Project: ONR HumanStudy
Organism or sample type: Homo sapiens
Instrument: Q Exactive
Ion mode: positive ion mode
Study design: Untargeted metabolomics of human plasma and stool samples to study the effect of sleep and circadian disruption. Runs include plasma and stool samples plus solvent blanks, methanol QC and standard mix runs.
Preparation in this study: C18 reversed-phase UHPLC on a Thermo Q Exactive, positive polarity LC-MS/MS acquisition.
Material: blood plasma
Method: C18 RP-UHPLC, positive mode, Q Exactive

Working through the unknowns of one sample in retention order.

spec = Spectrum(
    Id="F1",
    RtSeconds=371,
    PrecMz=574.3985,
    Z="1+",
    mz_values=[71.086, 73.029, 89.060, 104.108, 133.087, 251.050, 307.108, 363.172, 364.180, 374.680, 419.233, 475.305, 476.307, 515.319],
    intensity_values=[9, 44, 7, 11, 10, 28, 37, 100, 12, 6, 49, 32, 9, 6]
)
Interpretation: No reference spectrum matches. No formula scored well. Small ions: 104.108 C5H14NO+, 89.060 C4H9O2+, 73.029 C3H5O2+, 71.086 C5H11+.

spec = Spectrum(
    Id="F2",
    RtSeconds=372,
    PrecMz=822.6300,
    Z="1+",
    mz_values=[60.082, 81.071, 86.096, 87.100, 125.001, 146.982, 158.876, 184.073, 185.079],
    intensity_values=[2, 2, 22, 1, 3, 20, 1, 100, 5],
    ann=["", "", "C5H12N+", "", "", "", "", "C5H15NO4P+", ""]
)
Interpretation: Likely the lipid PC O-40:5 (C48H88NO7P, [M+H]+). Confidence 0.88.

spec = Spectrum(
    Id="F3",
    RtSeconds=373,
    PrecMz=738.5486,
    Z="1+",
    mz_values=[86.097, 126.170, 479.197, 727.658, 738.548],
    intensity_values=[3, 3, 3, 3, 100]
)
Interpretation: Composition C40H77NNaO9+; not identified further. This ion alone may not settle the call.

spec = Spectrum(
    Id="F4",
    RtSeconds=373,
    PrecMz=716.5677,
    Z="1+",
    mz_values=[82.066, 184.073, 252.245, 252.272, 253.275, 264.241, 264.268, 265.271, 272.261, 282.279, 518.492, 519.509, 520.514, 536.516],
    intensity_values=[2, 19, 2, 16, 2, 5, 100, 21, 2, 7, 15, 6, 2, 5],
    ann=["", "C9H12O4+•", "", "", "", "", "C18H34N+", "", "", "C18H36NO+", "C34H64NO2+", "", "", ""]
)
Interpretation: Likely the lipid HexCer 34:1;O3 (C40H77NO9, [M+H]+). Confidence 0.71.

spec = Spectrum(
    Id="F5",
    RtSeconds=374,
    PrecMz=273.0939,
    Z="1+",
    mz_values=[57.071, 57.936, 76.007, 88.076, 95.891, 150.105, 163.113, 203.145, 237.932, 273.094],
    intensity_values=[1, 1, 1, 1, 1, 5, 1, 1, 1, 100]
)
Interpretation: Best ion formula, uncertain: C10H18NaO7+. This ion alone may not settle the call.

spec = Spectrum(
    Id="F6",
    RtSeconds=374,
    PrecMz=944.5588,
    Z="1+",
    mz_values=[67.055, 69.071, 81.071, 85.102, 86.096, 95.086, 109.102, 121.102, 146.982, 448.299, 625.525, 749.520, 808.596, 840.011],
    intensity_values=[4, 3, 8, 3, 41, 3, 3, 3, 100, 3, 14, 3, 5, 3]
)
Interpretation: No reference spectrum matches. No formula scored well. Small ions: 86.096 C5H12N+, 81.071 C6H9+. Possible markers: 86.096 (leucine or isoleucine immonium).

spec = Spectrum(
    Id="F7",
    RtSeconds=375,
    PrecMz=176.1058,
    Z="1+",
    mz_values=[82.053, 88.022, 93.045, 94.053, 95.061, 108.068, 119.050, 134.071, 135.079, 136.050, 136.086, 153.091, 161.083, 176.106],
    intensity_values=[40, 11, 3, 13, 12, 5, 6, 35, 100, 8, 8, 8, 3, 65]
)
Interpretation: Best ion formula, uncertain: C11H14NO+. This scan alone may not settle the call.

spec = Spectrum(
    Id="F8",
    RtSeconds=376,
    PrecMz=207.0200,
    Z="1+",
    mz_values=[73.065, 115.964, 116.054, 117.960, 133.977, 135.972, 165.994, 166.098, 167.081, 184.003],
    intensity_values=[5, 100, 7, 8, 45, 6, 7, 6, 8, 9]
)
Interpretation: Reads as inorganic or metal-containing ion. Confidence 0.80.
